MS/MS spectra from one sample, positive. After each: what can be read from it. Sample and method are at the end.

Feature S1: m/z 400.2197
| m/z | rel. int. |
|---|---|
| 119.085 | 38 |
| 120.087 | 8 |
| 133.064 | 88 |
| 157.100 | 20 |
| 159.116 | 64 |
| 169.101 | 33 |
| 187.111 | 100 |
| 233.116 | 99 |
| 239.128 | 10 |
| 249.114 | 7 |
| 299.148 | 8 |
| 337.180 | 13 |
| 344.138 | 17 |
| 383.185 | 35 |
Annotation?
Fragments with one fitting formula: 169.101 C13H13+. Formula: undetermined. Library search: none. Eluted at 62 s.

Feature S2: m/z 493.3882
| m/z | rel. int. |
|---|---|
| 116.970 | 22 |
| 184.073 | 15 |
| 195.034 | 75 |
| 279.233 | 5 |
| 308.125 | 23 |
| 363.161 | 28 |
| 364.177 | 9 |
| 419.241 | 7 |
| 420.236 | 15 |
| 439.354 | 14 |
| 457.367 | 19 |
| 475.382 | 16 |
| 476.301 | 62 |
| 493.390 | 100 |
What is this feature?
Mass differences fit H2O to 475.382, 2 H2O to 457.367. Formula: undetermined. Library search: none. Eluted at 70 s.

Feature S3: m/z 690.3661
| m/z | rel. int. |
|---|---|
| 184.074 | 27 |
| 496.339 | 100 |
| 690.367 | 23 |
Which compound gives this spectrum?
Formula candidates: C33H56NO14+ (100% of fragment height). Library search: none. Eluted at 94 s.

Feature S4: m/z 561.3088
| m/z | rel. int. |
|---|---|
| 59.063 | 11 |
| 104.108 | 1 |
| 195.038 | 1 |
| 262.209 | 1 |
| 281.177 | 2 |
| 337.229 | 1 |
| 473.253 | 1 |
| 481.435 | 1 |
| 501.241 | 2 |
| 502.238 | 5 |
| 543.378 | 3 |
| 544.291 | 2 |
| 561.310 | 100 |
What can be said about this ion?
Mass differences fit C3H9N to 502.238. Fragments with one fitting formula: 104.108 C5H14NO+. Formula: undetermined. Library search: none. Eluted at 129 s.

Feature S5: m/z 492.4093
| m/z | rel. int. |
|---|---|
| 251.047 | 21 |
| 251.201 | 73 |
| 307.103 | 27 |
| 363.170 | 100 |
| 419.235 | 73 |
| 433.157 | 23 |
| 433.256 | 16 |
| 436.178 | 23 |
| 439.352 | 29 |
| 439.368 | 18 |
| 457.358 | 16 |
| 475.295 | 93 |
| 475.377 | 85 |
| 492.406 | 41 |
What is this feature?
Formula: undetermined. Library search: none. Eluted at 131 s.

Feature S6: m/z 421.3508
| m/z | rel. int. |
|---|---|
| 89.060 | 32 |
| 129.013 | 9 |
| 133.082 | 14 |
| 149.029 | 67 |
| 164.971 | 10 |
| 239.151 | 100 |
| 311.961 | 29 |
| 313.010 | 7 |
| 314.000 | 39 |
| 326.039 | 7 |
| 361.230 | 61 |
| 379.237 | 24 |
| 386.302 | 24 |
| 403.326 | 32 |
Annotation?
Best ion formula, uncertain: C23H49O6+. This scan alone may not settle the call. Eluted at 135 s.

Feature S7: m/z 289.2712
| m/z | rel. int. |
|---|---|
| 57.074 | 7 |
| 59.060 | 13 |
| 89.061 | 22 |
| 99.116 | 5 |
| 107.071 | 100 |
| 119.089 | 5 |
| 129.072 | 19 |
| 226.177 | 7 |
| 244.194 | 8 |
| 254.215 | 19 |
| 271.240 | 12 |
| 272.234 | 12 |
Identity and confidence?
Fragments with one fitting formula: 59.060 C2H7N2+. Formula candidates: C17H37O3+ (30% of fragment height). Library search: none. Eluted at 146 s.

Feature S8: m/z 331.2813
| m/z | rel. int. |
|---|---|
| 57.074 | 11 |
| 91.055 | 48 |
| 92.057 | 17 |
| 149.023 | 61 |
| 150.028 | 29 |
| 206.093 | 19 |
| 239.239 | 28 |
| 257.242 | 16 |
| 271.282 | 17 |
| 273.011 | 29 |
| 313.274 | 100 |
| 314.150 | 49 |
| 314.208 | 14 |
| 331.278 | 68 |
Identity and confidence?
Fragments with one fitting formula: 91.055 C7H7+. Commonly read as 91.055 (benzyl or tropylium), though other structures fit. Formula: undetermined. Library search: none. Eluted at 172 s.

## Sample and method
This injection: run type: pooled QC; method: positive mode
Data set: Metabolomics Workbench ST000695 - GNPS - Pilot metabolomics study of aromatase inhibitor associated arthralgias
